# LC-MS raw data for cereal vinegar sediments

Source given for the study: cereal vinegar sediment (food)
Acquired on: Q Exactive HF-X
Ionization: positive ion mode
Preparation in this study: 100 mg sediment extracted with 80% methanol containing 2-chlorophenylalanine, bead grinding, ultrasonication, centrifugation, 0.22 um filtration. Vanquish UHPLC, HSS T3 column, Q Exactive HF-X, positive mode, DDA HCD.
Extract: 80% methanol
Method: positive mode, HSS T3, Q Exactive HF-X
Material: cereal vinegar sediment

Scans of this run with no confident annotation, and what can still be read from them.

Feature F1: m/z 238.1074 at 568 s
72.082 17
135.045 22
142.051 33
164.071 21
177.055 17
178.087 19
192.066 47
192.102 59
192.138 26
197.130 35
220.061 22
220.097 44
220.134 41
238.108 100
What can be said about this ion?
Neutral losses: CH2O2 to 192.102, C2H6O to 192.066, C2H4O2 to 178.087. Assigned ions: 192.102 C11H14NO2+, 192.066 C10H10NO3+, 142.051 C6H8NO3+, 135.045 C8H7O2+. Ion C12H16NO4+, likely [M+H]+ of C12H15NO4; structure open. Estimated probability 0.83.

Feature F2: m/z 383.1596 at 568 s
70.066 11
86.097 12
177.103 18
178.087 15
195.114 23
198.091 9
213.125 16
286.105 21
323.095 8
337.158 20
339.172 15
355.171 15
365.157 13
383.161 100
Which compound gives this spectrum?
Neutral losses: CO2 to 339.172. Small ions: 86.097 C5H12N+, 70.066 C4H8N+.

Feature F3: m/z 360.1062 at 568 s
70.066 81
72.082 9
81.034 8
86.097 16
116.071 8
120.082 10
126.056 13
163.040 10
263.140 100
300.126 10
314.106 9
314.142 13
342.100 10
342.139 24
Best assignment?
Small ions: 126.056 C6H8NO2+, 120.082 C8H10N+, 116.071 C5H10NO2+, 86.097 C5H12N+, 81.034 C5H5O+, 72.082 C4H10N+, 70.066 C4H8N+.

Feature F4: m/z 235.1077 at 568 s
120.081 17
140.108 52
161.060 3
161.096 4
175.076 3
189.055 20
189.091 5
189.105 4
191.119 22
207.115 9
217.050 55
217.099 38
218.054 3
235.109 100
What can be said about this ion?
Neutral losses: H2O to 217.099, CO2 to 191.119. Ion formula C12H15N2O3+; adduct and structure open.

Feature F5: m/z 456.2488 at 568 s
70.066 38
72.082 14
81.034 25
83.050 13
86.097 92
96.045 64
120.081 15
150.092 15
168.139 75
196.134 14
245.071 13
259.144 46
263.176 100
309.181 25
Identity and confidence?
Small ions: 168.139 C10H18NO+, 120.081 C8H10N+, 96.045 C5H6NO+, 86.097 C5H12N+, 83.050 C5H7O+, 81.034 C5H5O+, 72.082 C4H10N+, 70.066 C4H8N+.

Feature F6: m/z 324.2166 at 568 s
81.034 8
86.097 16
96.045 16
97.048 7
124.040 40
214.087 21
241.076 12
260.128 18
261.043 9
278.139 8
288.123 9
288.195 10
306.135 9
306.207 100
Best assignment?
Neutral losses: H2O to 306.207. Ion C18H30NO4+, likely [M+H]+ of C18H29NO4; structure open. Estimated probability 0.85.

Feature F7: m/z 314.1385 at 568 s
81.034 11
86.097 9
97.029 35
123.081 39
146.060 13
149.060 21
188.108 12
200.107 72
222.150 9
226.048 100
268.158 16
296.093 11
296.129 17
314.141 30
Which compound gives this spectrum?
Neutral losses: H2O to 296.129. Ion C18H20NO4+, likely [M+H]+ of C18H19NO4; structure open. Estimated probability 0.85.

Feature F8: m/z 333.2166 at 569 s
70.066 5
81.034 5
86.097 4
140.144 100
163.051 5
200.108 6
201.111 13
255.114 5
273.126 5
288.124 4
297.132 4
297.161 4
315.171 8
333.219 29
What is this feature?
Assigned ions: 200.108 C13H14NO+, 140.144 C9H18N+. Best ion formula, uncertain: C19H29N2O3+. Estimated probability 0.52.

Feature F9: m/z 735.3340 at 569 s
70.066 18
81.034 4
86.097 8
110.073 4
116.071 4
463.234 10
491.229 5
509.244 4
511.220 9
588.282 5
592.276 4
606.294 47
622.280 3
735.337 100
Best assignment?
Neutral losses: C5H7NO3 to 606.294. Small ions: 116.071 C5H10NO2+, 86.097 C5H12N+, 81.034 C5H5O+, 70.066 C4H8N+. Formula candidates: C36H51N2O14+ 0.09.

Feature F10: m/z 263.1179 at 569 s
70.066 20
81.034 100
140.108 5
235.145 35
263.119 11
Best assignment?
Small ions: 81.034 C5H5O+, 70.066 C4H8N+.

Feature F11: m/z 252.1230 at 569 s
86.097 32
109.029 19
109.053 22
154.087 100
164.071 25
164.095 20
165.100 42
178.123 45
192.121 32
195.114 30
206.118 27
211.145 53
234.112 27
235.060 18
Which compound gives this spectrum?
Neutral losses: H2O to 234.112, CH2O2 to 206.118, C2H2O3 to 178.123. Ion C13H18NO4+, likely [M+H]+ of C13H17NO4; structure open.

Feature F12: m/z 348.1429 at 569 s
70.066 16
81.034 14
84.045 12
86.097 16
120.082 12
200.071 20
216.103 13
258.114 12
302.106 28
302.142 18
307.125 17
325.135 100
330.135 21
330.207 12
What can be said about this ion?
Neutral losses: H2O to 330.135. Small ions: 120.082 C8H10N+, 86.097 C5H12N+, 84.045 C4H6NO+, 81.034 C5H5O+, 70.066 C4H8N+.

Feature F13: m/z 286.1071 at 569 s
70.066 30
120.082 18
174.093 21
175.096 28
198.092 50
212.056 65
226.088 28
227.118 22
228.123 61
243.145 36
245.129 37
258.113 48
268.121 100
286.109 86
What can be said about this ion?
Neutral losses: CO to 258.113, C2H4O2 to 226.088. Best ion formula, uncertain: C16H16NO4+. A better scan would help confirm this.

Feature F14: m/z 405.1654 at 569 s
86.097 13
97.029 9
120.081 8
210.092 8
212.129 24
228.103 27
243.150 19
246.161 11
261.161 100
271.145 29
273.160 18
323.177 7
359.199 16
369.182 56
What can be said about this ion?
Best ion formula, uncertain: C20H25N2O7+. This ion alone may not settle the call. Estimated probability 0.76.

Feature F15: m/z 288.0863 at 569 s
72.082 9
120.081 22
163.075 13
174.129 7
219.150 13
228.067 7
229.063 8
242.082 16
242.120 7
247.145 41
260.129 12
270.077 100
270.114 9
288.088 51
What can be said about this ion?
Neutral losses: H2O to 270.077, CH2O2 to 242.082. Best ion formula, uncertain: C15H14NO5+. The call may need more than this one scan. Estimated probability 0.57.

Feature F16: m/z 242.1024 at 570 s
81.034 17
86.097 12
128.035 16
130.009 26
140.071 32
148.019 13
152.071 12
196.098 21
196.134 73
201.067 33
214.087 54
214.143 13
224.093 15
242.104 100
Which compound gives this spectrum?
Neutral losses: H2O to 224.093, CH2O2 to 196.098. Best ion formula, uncertain: C11H16NO5+. The call may need more than this one scan.

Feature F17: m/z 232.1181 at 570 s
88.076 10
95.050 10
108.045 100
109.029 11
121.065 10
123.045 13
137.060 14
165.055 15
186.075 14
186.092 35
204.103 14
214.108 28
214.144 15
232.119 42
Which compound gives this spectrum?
Neutral losses: H2O to 214.108. Best ion formula, uncertain: C10H18NO5+. Estimated probability 0.84.

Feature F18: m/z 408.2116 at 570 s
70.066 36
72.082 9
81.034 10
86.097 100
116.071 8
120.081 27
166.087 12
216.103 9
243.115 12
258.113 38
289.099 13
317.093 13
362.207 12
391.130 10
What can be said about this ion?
Neutral losses: CH2O2 to 362.207. Small ions: 120.081 C8H10N+, 116.071 C5H10NO2+, 86.097 C5H12N+, 81.034 C5H5O+, 72.082 C4H10N+, 70.066 C4H8N+.

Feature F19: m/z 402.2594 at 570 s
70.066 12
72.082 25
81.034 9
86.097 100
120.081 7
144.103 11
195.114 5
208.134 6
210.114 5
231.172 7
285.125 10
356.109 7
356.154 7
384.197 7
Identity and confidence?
Best ion formula, uncertain: C19H36N3O6+. Estimated probability 0.57.

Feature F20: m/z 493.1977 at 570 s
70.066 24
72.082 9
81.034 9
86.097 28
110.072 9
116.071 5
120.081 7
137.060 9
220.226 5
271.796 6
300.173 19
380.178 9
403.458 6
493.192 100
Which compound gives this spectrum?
Small ions: 120.081 C8H10N+, 116.071 C5H10NO2+, 110.072 C5H8N3+, 86.097 C5H12N+, 81.034 C5H5O+, 70.066 C4H8N+.

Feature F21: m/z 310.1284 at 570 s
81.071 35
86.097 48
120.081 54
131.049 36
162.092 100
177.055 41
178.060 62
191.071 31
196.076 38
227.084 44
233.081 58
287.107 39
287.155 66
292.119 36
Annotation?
Neutral losses: H2O to 292.119. Small ions: 120.081 C8H10N+, 86.097 C5H12N+, 81.071 C6H9+.

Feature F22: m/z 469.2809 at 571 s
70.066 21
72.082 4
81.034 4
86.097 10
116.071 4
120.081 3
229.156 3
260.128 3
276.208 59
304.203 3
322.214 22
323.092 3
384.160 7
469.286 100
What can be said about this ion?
Small ions: 116.071 C5H10NO2+, 86.097 C5H12N+, 81.034 C5H5O+, 72.082 C4H10N+, 70.066 C4H8N+. Formula candidates: C26H37N4O4+ 0.17.

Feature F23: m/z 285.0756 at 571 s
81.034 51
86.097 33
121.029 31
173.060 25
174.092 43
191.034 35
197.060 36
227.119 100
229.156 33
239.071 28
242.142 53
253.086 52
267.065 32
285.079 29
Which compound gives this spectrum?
Neutral losses: H2O to 267.065, CH2O2 to 239.071. Small ions: 86.097 C5H12N+, 81.034 C5H5O+.

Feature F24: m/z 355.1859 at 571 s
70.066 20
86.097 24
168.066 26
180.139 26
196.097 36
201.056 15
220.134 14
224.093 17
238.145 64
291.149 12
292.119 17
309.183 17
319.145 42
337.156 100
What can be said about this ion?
Neutral losses: CH2O2 to 309.183. Best ion formula, uncertain: C17H27N2O6+. Estimated probability 0.51.

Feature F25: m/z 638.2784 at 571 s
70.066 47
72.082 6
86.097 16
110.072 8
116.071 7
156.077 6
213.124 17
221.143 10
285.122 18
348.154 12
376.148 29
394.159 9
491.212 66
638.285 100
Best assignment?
Ion C30H41N5NaO9+, likely [M+Na]+ of C30H41N5O9; structure open. This ion alone may not settle the call. Estimated probability 0.82.

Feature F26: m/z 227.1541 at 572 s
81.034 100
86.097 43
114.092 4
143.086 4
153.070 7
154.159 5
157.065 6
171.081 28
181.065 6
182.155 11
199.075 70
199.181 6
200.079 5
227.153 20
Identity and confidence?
Small ions: 86.097 C5H12N+.

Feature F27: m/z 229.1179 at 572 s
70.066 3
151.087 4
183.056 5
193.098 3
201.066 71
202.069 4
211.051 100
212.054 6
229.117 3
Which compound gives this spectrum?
Ion formula C10H17N2O4+; adduct and structure open. A better scan would help confirm this.

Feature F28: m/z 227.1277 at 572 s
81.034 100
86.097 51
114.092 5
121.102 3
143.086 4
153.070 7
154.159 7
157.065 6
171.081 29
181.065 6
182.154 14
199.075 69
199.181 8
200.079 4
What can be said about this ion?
Small ions: 86.097 C5H12N+, 81.034 C5H5O+.

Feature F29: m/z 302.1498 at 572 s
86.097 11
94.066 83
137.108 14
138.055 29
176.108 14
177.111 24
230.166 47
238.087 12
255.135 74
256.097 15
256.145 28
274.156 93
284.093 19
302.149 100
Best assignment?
Neutral losses: CO to 274.156, CH2O2 to 256.145. Small ions: 138.055 C7H8NO2+, 137.108 C8H13N2+, 94.066 C6H8N+, 86.097 C5H12N+.
